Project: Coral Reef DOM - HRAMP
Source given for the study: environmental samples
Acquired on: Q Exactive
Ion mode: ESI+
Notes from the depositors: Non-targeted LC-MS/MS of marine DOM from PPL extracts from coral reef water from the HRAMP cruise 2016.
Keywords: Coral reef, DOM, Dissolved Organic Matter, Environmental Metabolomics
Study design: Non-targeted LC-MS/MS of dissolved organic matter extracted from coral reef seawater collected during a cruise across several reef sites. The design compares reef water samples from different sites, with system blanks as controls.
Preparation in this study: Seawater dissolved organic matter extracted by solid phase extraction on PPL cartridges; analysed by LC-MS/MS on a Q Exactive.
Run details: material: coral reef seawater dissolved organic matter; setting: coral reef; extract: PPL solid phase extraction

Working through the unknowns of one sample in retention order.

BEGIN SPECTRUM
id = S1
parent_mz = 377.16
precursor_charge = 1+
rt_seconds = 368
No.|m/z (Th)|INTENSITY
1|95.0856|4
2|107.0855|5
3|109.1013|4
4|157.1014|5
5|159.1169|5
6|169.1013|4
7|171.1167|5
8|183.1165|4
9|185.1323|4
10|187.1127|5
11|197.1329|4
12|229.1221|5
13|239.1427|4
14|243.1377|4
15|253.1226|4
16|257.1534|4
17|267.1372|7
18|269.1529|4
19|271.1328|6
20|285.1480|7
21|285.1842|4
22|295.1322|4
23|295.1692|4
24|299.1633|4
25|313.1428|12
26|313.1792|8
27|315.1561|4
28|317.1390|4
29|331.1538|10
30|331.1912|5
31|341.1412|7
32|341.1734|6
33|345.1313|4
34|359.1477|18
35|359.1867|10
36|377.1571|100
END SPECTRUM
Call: Small ions: 171.1167 C13H15+, 169.1013 C13H13+, 159.1169 C12H15+, 157.1014 C12H13+, 109.1013 C8H13+, 107.0855 C8H11+, 95.0856 C7H11+. Formula: undetermined. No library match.

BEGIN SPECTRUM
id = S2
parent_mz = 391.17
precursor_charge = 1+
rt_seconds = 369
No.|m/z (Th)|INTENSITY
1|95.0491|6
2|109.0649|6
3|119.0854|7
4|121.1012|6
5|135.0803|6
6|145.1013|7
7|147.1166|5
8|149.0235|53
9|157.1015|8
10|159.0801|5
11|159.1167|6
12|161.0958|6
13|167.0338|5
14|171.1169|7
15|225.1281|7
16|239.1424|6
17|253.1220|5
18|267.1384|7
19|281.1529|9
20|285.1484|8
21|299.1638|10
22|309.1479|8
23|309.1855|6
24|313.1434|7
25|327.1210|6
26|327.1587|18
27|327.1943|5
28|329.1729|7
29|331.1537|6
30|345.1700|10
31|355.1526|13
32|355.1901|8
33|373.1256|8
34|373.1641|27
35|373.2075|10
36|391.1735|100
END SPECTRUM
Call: Reads as calcium adduct ion (CaC16H33NO5S+).

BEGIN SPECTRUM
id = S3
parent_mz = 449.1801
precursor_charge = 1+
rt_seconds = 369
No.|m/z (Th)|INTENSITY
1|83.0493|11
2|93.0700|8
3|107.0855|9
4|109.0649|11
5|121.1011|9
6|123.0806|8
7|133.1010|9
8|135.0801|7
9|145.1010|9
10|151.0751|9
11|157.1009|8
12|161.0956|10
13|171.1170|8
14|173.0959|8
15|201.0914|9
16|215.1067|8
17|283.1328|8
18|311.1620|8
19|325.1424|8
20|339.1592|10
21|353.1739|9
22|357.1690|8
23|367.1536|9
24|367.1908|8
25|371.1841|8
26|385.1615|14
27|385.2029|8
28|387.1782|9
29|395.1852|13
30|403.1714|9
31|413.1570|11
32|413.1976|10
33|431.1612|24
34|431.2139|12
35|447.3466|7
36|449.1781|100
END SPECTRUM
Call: Small ions: 171.1170 C13H15+, 157.1009 C12H13+, 145.1010 C11H13+, 133.1010 C10H13+, 123.0806 C8H11O+, 121.1011 C9H13+, 107.0855 C8H11+, 93.0700 C7H9+, 83.0493 C5H7O+. Formula: undetermined. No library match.

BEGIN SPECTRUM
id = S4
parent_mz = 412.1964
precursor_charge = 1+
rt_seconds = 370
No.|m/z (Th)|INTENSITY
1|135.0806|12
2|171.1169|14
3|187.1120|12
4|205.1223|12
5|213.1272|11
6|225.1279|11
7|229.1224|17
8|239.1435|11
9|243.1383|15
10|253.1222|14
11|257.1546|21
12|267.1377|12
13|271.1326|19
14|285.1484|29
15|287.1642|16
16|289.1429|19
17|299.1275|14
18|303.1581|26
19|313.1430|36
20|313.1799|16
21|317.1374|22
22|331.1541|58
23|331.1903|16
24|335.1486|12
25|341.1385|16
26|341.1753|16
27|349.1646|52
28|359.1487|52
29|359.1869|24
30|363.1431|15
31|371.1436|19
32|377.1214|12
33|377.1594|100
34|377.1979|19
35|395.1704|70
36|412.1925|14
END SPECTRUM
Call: Small ions: 171.1169 C13H15+. Formula: undetermined. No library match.

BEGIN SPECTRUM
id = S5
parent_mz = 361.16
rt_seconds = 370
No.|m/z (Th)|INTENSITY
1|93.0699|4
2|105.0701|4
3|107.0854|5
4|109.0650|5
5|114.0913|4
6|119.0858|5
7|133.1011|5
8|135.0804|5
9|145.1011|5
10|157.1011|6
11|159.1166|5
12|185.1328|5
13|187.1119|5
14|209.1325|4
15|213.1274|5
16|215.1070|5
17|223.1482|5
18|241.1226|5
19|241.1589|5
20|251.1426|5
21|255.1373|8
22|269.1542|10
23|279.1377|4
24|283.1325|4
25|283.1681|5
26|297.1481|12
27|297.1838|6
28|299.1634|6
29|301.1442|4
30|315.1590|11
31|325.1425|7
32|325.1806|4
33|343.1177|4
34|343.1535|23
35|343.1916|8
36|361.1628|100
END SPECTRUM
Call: Small ions: 159.1166 C12H15+, 157.1011 C12H13+, 145.1011 C11H13+, 133.1011 C10H13+, 119.0858 C9H11+, 109.0650 C7H9O+, 107.0854 C8H11+, 105.0701 C8H9+, 93.0699 C7H9+. Formula: undetermined. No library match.

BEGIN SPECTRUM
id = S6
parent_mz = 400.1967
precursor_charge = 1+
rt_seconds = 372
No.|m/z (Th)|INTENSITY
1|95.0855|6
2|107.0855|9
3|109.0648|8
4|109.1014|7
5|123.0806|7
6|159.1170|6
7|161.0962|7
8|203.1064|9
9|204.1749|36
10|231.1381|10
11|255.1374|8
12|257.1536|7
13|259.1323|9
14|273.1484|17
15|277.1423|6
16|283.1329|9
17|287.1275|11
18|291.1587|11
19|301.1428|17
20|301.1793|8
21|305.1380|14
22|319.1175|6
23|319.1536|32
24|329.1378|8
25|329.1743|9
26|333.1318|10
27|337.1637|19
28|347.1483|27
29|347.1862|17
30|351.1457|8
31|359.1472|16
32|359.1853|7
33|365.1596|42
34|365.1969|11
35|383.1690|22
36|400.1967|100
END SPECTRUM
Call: Small ions: 159.1170 C12H15+, 109.1014 C8H13+, 107.0855 C8H11+, 95.0855 C7H11+. Formula: undetermined. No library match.

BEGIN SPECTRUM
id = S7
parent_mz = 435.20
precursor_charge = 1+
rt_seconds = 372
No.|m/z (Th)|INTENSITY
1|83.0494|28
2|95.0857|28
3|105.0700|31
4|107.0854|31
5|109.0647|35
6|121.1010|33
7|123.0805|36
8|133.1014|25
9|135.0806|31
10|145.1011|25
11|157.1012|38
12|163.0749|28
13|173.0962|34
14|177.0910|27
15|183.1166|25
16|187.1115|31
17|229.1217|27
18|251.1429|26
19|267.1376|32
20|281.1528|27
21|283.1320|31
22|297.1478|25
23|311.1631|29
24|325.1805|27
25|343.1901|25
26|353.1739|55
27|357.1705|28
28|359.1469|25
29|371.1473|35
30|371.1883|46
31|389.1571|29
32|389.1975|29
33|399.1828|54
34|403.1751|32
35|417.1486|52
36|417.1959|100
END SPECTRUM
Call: Small ions: 157.1012 C12H13+, 145.1011 C11H13+, 133.1014 C10H13+, 121.1010 C9H13+, 107.0854 C8H11+, 105.0700 C8H9+, 95.0857 C7H11+, 83.0494 C5H7O+. Formula: undetermined. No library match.

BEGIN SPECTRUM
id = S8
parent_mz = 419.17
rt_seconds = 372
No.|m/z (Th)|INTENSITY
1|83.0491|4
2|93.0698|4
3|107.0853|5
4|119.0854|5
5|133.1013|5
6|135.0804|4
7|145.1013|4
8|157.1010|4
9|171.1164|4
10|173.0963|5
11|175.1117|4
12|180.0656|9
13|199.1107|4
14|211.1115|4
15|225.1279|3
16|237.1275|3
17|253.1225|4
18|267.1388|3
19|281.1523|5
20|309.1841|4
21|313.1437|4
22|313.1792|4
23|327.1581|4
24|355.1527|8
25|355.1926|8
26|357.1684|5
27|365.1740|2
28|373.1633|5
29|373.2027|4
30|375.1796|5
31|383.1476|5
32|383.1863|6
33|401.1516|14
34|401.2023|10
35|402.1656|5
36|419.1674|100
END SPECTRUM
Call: Small ions: 171.1164 C13H15+, 157.1010 C12H13+, 145.1013 C11H13+, 133.1013 C10H13+, 119.0854 C9H11+, 107.0853 C8H11+, 93.0698 C7H9+. Formula: undetermined. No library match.

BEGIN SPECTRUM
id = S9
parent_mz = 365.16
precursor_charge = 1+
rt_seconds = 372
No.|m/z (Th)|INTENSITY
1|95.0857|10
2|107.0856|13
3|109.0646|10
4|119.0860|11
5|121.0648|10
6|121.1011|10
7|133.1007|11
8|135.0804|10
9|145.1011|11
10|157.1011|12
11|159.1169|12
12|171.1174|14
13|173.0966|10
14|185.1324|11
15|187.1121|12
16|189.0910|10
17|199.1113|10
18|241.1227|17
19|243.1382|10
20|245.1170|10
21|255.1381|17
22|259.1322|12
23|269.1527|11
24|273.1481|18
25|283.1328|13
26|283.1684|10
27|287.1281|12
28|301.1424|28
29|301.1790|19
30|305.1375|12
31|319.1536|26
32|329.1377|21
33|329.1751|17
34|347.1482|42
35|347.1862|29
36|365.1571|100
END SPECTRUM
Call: Small ions: 171.1174 C13H15+, 159.1169 C12H15+, 157.1011 C12H13+, 145.1011 C11H13+, 133.1007 C10H13+, 121.1011 C9H13+, 119.0860 C9H11+, 107.0856 C8H11+, 95.0857 C7H11+. Formula: undetermined. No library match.

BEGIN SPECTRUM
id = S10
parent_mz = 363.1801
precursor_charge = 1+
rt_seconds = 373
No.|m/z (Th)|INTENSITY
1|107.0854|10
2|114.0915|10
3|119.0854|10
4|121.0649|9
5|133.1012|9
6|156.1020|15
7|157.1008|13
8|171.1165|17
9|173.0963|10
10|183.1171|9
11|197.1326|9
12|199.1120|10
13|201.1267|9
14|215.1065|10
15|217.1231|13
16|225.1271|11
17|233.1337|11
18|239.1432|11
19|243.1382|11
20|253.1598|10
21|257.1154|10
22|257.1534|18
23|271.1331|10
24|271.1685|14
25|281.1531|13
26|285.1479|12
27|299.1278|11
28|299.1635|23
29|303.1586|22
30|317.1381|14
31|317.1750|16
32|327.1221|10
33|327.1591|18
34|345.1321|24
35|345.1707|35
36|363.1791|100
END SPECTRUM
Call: Small ions: 171.1165 C13H15+, 157.1008 C12H13+, 133.1012 C10H13+, 119.0854 C9H11+, 114.0915 C6H12NO+, 107.0854 C8H11+. Formula: undetermined. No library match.

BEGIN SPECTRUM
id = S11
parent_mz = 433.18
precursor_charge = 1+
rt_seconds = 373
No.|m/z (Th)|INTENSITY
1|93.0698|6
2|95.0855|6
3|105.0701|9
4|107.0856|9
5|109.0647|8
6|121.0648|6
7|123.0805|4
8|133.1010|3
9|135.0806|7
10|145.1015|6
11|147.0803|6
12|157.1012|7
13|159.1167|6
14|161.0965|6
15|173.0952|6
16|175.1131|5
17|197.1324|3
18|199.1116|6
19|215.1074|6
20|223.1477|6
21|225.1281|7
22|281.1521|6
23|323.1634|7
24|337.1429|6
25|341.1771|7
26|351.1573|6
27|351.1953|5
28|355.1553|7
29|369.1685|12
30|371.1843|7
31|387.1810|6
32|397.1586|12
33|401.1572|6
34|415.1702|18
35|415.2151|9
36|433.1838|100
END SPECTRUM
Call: Small ions: 159.1167 C12H15+, 157.1012 C12H13+, 145.1015 C11H13+, 135.0806 C9H11O+, 133.1010 C10H13+, 107.0856 C8H11+, 105.0701 C8H9+, 95.0855 C7H11+, 93.0698 C7H9+. Formula: undetermined. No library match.

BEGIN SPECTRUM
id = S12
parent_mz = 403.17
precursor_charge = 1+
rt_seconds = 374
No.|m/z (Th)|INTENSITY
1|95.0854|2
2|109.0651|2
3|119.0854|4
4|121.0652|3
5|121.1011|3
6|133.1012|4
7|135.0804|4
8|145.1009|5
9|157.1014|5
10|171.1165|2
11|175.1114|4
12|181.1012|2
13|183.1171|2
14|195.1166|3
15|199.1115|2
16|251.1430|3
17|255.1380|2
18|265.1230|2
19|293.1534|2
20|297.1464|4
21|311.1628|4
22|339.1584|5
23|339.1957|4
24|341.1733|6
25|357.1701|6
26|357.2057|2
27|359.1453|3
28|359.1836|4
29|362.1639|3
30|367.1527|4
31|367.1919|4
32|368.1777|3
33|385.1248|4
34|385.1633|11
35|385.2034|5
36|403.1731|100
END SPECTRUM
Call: Small ions: 171.1165 C13H15+, 157.1014 C12H13+, 145.1009 C11H13+, 133.1012 C10H13+, 121.1011 C9H13+, 121.0652 C8H9O+, 119.0854 C9H11+, 109.0651 C7H9O+, 95.0854 C7H11+. Formula: undetermined. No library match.

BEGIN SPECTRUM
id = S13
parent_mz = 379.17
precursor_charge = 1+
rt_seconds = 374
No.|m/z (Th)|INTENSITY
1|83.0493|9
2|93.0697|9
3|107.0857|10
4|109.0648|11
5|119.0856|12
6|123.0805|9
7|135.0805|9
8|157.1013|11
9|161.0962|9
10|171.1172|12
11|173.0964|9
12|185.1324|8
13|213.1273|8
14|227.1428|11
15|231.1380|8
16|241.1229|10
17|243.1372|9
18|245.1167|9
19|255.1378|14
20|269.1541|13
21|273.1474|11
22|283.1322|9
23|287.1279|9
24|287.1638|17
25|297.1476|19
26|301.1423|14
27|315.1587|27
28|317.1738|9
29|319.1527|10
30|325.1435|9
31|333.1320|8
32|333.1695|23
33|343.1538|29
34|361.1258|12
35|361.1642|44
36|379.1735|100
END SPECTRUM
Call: Reads as calcium adduct ion (CaC15H33NO5S+).

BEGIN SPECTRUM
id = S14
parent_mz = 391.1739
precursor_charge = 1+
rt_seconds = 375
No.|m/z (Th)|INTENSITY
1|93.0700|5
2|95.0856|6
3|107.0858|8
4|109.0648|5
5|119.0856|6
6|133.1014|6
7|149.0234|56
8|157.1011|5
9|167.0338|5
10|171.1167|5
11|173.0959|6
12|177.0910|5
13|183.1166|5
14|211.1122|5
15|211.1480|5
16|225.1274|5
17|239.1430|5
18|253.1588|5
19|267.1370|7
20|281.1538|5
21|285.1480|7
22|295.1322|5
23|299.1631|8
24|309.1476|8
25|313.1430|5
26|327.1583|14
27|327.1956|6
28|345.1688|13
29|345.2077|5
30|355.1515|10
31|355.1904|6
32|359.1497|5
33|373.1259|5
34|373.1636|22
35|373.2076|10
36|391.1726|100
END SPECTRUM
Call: Small ions: 171.1167 C13H15+, 157.1011 C12H13+, 133.1014 C10H13+, 119.0856 C9H11+, 107.0858 C8H11+, 95.0856 C7H11+, 93.0700 C7H9+. Formula: undetermined. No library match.

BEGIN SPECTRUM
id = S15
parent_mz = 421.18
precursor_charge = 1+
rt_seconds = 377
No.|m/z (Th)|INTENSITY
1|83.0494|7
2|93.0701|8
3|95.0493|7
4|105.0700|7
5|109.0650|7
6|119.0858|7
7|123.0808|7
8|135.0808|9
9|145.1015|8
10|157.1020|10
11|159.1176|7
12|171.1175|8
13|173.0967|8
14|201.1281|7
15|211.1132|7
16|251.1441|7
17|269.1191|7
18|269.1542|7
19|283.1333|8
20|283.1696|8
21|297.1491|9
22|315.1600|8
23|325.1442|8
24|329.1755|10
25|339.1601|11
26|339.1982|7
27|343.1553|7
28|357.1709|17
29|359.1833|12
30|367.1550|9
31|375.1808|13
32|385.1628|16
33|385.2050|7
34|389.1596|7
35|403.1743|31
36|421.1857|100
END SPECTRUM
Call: Small ions: 171.1175 C13H15+, 159.1176 C12H15+, 157.1020 C12H13+, 145.1015 C11H13+, 135.0808 C9H11O+, 123.0808 C8H11O+, 119.0858 C9H11+, 109.0650 C7H9O+, 105.0700 C8H9+, 93.0701 C7H9+, 83.0494 C5H7O+. Formula: undetermined. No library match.

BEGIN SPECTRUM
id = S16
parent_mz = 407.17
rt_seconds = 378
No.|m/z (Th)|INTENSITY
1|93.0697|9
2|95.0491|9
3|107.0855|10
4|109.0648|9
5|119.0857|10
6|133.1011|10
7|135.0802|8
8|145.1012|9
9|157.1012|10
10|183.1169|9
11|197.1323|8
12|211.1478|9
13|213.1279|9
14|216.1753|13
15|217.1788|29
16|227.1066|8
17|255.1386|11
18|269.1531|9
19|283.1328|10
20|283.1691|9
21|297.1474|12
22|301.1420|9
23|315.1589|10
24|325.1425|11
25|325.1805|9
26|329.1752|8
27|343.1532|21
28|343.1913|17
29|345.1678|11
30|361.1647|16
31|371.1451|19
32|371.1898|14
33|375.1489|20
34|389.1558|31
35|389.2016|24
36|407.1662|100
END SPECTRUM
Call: Small ions: 157.1012 C12H13+, 145.1012 C11H13+, 133.1011 C10H13+, 119.0857 C9H11+, 107.0855 C8H11+, 93.0697 C7H9+. Formula: undetermined. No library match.
